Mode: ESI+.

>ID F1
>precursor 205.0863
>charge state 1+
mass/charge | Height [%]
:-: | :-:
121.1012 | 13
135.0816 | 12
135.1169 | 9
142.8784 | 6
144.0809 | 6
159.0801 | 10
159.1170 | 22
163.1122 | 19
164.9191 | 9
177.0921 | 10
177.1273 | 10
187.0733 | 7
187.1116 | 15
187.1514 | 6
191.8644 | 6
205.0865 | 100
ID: Tentative composition C12H13O3+. This scan alone may not settle the call. It comes off at 951 s.

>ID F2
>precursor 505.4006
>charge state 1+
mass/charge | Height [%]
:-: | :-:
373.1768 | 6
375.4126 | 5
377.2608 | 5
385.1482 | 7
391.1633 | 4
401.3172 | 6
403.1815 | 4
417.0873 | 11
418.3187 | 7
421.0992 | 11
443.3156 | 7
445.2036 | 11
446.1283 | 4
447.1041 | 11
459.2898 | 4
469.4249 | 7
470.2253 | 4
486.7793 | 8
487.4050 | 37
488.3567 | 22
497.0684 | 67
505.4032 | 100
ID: Tentative composition C30H53N2O4+. This scan alone may not settle the call. It comes off at 963 s.

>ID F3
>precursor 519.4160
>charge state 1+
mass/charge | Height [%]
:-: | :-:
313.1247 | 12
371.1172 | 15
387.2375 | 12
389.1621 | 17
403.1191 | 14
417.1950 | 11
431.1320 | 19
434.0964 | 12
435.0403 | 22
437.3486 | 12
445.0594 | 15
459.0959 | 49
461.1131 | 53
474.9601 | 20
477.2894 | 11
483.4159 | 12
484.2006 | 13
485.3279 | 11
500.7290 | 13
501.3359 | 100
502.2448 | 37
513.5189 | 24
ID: Tentative composition C31H55N2O4+. This scan alone may not settle the call. It comes off at 966 s.

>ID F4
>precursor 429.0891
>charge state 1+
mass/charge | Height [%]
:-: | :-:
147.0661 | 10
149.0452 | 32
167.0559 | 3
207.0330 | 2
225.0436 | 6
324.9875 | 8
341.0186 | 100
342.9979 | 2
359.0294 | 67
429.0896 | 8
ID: Likely siloxane background ion. It comes off at 970 s.

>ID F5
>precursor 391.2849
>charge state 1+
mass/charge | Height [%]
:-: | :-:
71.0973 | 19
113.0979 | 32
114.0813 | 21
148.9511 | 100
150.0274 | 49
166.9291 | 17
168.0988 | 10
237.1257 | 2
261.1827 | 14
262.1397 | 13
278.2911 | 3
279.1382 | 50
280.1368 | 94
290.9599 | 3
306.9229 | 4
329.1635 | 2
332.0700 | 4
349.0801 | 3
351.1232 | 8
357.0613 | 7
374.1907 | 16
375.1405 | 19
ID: Tentative composition C24H39O4+. Much of the strong signal is not assigned to this ion. It comes off at 974 s.

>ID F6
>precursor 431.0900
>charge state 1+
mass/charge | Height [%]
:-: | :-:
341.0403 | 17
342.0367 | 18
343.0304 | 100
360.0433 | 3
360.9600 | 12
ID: Likely inorganic or metal-containing ion. This scan alone may not settle the call. It comes off at 979 s.

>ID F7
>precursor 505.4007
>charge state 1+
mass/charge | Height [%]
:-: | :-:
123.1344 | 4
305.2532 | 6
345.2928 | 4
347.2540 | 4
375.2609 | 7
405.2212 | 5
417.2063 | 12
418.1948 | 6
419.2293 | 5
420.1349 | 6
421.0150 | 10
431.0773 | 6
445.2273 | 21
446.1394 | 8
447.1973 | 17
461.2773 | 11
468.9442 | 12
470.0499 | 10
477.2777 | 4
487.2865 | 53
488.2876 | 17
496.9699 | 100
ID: Tentative composition C30H53N2O4+. This scan alone may not settle the call. Much of the strong signal is not assigned to this ion. It comes off at 987 s.

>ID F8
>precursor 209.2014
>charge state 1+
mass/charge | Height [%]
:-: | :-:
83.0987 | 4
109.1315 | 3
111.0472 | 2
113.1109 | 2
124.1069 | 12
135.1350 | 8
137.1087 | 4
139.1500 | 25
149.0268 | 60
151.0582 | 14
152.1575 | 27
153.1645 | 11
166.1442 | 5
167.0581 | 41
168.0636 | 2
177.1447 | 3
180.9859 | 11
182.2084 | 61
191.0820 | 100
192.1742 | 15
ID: Mass differences fit NH3 to 192.1742. Fragments with one fitting formula: 153.1645 C11H21+. Formula: undetermined. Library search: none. It comes off at 1004 s.

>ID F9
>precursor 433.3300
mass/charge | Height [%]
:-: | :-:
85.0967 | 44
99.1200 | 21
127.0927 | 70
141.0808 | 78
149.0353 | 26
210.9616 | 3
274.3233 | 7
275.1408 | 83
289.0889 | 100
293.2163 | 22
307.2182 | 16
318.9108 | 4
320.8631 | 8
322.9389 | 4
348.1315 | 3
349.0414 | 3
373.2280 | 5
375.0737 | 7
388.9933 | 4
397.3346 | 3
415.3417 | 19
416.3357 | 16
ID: Tentative composition C27H45O4+. This scan alone may not settle the call. Much of the strong signal is not assigned to this ion. It comes off at 1008 s.

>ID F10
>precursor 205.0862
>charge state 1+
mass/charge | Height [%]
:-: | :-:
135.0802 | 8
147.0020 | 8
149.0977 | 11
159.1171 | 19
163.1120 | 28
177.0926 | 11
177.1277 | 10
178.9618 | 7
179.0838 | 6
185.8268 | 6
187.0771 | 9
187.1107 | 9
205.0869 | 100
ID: Composition C12H13O3+; not identified further. This scan alone may not settle the call. It comes off at 1013 s.

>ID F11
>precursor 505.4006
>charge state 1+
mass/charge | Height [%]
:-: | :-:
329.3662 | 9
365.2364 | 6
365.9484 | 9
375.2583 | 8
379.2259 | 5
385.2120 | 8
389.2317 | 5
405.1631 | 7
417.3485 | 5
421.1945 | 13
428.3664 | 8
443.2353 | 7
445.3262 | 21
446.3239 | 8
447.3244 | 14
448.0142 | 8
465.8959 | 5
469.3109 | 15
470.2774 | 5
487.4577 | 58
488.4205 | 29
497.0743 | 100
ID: Tentative composition C30H53N2O4+. This scan alone may not settle the call. Much of the strong signal is not assigned to this ion. It comes off at 1027 s.

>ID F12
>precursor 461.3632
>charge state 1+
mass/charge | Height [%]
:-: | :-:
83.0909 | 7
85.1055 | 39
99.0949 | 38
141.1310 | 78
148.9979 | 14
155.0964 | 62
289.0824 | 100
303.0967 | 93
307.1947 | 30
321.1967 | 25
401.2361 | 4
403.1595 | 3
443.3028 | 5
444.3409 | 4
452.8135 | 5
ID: Tentative composition C29H49O4+. This scan alone may not settle the call. Much of the strong signal is not assigned to this ion. It comes off at 1028 s.

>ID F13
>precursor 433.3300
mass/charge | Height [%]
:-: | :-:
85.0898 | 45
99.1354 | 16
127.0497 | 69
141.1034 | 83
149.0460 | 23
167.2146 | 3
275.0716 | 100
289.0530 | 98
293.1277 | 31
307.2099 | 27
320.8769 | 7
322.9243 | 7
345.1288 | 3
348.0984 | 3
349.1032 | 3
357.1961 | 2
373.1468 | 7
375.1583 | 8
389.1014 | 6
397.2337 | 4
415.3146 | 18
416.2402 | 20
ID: Tentative composition C27H45O4+. This scan alone may not settle the call. Much of the strong signal is not assigned to this ion. It comes off at 1033 s.

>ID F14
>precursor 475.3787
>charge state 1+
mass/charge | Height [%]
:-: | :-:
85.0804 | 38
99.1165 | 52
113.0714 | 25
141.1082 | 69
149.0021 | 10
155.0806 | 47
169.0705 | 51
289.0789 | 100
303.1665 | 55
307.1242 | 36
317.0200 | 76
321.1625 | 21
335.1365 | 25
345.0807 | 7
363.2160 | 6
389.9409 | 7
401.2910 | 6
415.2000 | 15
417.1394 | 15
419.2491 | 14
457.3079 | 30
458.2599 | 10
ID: Composition C30H51O4+; not identified further. This scan alone may not settle the call. Much of the strong signal is not assigned to this ion. It comes off at 1047 s.

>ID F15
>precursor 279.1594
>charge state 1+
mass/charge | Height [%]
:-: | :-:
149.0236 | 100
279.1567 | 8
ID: Ion C16H23O4+, likely [M+H]+ of C16H22O4; structure open. Class: Benzene and substituted derivatives. This scan alone may not settle the call. It comes off at 1048 s.
Candidates for C16H22O4 [M+H]+, with the chance of each: Diisobutyl phthalate, CC(C)COC(=O)c1ccccc1C(=O)OCC(C)C (0.19); Dibutyl phthalate, CCCCOC(=O)c1ccccc1C(=O)OCCCC (0.06); Octyl hydrogen phthalate, CCCCCCCCOC(=O)c1ccccc1C(=O)O (0.05); none of these (0.70)
Peaks: 279.1567 precursor; 149.0236 C8H5O3+

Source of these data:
MS platform: LTQ Velos ETD
Method: LC-MS/MS lipidomics, positive mode
Run type: blank
Data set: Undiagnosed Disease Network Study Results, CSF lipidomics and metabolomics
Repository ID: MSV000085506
